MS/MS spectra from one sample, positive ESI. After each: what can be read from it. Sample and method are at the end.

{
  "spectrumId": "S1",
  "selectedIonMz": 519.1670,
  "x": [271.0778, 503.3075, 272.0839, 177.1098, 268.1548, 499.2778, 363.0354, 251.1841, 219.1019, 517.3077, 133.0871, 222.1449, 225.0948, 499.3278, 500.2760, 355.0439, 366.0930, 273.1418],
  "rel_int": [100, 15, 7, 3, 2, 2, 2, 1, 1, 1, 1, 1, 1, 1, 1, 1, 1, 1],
  "label": ["C10H16NaO7+", "", "", "", "", "", "", "", "", "", "", "", "", "", "", "", "", ""]
}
Best ion formula, uncertain: C20H32NaO14+. Another ion of the same compound would help confirm this. (p = 0.70). RT = 2.9 min

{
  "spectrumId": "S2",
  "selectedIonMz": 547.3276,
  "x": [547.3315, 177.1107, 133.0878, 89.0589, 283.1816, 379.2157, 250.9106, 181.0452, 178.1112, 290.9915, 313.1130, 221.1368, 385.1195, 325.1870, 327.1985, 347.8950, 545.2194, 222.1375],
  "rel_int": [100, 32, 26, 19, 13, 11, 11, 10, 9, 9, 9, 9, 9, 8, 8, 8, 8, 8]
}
Ion formula C24H51O13+; adduct and structure open. A better scan would help confirm this. RT = 3.0 min

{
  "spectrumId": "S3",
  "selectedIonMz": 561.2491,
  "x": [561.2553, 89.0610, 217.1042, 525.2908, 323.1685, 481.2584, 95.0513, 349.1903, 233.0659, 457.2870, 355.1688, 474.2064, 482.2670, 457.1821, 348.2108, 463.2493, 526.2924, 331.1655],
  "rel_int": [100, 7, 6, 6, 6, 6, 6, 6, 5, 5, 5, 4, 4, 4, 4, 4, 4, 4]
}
Ion formula C24H42NaO13+; adduct and structure open. Another ion of the same compound would help confirm this. RT = 3.8 min

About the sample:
Species: Homo sapiens
Acquired on: maXis
Study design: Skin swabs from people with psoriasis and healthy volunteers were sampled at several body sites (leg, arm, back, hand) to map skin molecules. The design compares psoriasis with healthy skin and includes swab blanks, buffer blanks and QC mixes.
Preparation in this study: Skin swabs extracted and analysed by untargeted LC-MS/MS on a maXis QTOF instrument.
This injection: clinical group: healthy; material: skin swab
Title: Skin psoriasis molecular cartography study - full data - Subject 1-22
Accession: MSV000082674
